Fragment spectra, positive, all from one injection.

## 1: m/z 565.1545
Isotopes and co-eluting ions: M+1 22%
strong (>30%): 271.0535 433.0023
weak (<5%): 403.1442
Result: Ion formula probably C26H29O14+. Retention time: 46.3 min. CE 35.
Ranked candidates: Apiin, O=c1cc(-c2ccc(O)cc2)oc2cc(OC3OC(CO)C(O)C(O)C3OC3OCC(O)(CO)C3O)cc(O)c12 as [M+H]+ 26%; Pelargonidin 3-lathyroside, OCC1OC(Oc2cc3c(O)cc(O)cc3[o+]c2-c2ccc(O)cc2)C(OC2OCC(O)C(O)C2O)C(O)C1O as [M]+ 4%; other 70%

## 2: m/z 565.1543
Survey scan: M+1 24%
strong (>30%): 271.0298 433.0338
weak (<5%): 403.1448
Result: Ion formula probably C26H29O14+. This scan alone may not settle the call. Retention time: 46.3 min. CE 35.
Fragment ions: 271.0298 C7H11O11+
Ranked candidates: Apiin, O=c1cc(-c2ccc(O)cc2)oc2cc(OC3OC(CO)C(O)C(O)C3OC3OCC(O)(CO)C3O)cc(O)c12 as [M+H]+ 21%; Pelargonidin 3-lathyroside, OCC1OC(Oc2cc3c(O)cc(O)cc3[o+]c2-c2ccc(O)cc2)C(OC2OCC(O)C(O)C2O)C(O)C1O as [M]+ 4%; other 75%

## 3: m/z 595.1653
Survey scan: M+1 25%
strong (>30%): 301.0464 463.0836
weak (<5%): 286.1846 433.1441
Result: Ion formula probably C27H31O15+. This scan alone may not settle the call. Some main peaks are unassigned, so the spectrum may be mixed. Retention time: 46.4 min. CE 35.

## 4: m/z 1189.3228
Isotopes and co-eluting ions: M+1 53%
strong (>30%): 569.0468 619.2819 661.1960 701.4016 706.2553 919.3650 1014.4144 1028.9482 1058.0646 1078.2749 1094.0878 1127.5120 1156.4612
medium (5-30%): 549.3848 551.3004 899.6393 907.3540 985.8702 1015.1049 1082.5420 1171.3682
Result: Ion formula probably C54H61O30+. This scan alone may not settle the call. Some main peaks are unassigned, so the spectrum may be mixed. Retention time: 46.5 min. CE 35.

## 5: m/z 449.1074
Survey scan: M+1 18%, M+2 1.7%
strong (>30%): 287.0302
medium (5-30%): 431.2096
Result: Ion formula C21H21O11+; adduct and structure open. This scan alone may not settle the call. Some main peaks are unassigned, so the spectrum may be mixed. Retention time: 46.5 min. CE 35.

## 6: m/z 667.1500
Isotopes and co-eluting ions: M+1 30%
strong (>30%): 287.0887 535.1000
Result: Ion formula C29H31O18+; adduct and structure open. This scan alone may not settle the call. Retention time: 46.7 min. CE 35.

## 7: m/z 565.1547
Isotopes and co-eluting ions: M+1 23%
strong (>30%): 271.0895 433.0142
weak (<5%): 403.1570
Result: Ion formula C26H29O14+; adduct and structure open. This scan alone may not settle the call. Some main peaks are unassigned, so the spectrum may be mixed. Retention time: 46.7 min. CE 35.

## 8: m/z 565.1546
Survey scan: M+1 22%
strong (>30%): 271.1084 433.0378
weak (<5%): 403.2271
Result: Ion formula C26H29O14+; adduct and structure open. This scan alone may not settle the call. Some main peaks are unassigned, so the spectrum may be mixed. Retention time: 46.7 min. CE 35.

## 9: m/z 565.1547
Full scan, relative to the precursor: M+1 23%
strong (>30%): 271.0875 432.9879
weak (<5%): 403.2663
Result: Ion formula C26H29O14+; adduct and structure open. This scan alone may not settle the call. Some main peaks are unassigned, so the spectrum may be mixed. Retention time: 46.8 min. CE 35.

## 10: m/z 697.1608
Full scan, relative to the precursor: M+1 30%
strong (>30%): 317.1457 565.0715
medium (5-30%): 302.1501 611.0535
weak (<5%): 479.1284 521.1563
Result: Formula candidates: C22H39N2O19P2+ (score 0.28, explains 96%). Retention time: 46.8 min. CE 35.

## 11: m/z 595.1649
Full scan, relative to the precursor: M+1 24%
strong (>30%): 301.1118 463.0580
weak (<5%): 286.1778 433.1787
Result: Ion formula C27H31O15+; adduct and structure open. This scan alone may not settle the call. Retention time: 46.8 min. CE 35.
Fragment ions: 301.1118 C10H21O10+
Ranked candidates: Peonidin 3-O-sambubioside, COc1cc(-c2[o+]c3cc(O)cc(O)c3cc2OC2OC(CO)C(O)C(O)C2OC2OCC(O)C(O)C2O)ccc1O as [M]+ 4%; COc1cc(-c2[o+]c3cc(O)cc(O)c3cc2OC2OC(CO)C(OC3OC(CO)C(O)C3O)C(O)C2O)ccc1O as [M]+ 3%; COc1ccc(-c2cc(=O)c3c(O)cc(OC4OC(CO)C(OC5OCC(O)C(O)C5O)C(O)C4O)cc3o2)cc1O as [M+H]+ 3%; other 90%

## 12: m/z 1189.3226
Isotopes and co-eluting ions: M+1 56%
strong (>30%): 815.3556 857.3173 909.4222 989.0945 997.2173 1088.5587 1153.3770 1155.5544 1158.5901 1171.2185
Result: Ion formula probably C54H61O30+. This scan alone may not settle the call. Some main peaks are unassigned, so the spectrum may be mixed. Retention time: 46.9 min. CE 35.

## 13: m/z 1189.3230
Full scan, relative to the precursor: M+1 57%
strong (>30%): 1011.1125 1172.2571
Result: Ion formula probably C54H61O30+. This scan alone may not settle the call. Some main peaks are unassigned, so the spectrum may be mixed. Retention time: 47.0 min. CE 35.

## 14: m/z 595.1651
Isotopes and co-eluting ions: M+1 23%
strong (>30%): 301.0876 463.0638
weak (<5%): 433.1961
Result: Ion formula probably C27H31O15+. This scan alone may not settle the call. Retention time: 47.1 min. CE 35.

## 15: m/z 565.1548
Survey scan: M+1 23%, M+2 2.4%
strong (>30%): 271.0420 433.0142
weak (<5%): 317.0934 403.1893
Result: Ion formula probably C26H29O14+. This scan alone may not settle the call. Some main peaks are unassigned, so the spectrum may be mixed. Retention time: 47.2 min. CE 35.

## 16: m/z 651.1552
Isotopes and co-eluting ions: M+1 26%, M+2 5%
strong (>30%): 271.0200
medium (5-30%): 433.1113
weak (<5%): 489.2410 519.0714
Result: Ion formula C29H31O17+; adduct and structure open. This scan alone may not settle the call. Some main peaks are unassigned, so the spectrum may be mixed. Retention time: 47.2 min. CE 35.

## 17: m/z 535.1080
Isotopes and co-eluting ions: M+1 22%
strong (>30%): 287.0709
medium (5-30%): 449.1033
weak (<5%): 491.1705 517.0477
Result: Ion formula probably C24H23O14+. Retention time: 47.3 min. CE 35.
Fragment ions: 287.0709 C19H11O3+

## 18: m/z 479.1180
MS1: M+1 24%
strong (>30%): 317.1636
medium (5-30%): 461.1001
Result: Ion formula C22H23O12+; adduct and structure open. This scan alone may not settle the call. Some main peaks are unassigned, so the spectrum may be mixed. Retention time: 47.5 min. CE 35.

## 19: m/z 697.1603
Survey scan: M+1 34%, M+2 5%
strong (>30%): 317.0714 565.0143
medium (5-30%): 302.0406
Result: Ion formula probably C30H33O19+. Class: Flavonoids. Retention time: 47.5 min. CE 35.
Fragment ions: 317.0714 C9H17O12+

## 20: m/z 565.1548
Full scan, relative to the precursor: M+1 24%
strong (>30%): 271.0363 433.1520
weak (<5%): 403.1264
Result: Ion formula C26H29O14+; adduct and structure open. This scan alone may not settle the call. Retention time: 47.6 min. CE 35.

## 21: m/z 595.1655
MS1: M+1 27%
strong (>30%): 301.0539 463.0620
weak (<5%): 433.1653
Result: Ion formula C27H31O15+; adduct and structure open. This scan alone may not settle the call. Retention time: 47.6 min. CE 35.

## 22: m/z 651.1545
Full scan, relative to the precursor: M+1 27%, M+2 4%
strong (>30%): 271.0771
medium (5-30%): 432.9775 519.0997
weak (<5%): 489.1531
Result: Ion formula probably C29H31O17+. This scan alone may not settle the call. Retention time: 47.6 min. CE 35.

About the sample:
Listed for the study as a whole: Petroselinum crispum, blank sample
MS platform: LTQ-FT (Thermo Fisher Scientific)
This injection: cultivar: Paramount; tissue: shoot; organism: Petroselinum crispum; treatment: greenhouse grown
Project: LC-MS analysis of parsley
